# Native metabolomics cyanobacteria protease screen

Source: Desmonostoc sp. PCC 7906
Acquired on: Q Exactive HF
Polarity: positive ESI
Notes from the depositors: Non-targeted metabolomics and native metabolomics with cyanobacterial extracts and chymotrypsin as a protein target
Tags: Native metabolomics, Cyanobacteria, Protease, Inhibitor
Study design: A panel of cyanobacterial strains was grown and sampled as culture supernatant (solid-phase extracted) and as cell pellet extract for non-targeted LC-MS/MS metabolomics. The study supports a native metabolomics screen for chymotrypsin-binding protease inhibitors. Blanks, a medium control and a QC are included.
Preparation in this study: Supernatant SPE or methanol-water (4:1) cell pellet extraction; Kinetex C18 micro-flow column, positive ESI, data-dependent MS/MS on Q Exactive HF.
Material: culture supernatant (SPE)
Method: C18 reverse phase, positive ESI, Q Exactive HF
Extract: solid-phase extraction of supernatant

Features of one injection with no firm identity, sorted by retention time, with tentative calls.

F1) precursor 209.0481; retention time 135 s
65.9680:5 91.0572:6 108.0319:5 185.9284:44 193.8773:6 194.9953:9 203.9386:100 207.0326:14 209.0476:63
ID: Likely inorganic or metal-containing ion.

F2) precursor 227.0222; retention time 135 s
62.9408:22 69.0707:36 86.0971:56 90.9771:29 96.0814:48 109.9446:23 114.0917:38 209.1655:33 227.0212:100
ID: Likely inorganic or metal-containing ion. A better scan would help confirm this.

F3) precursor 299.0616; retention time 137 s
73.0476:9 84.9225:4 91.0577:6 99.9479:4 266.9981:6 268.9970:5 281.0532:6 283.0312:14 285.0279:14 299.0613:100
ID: Likely metal adduct ion.
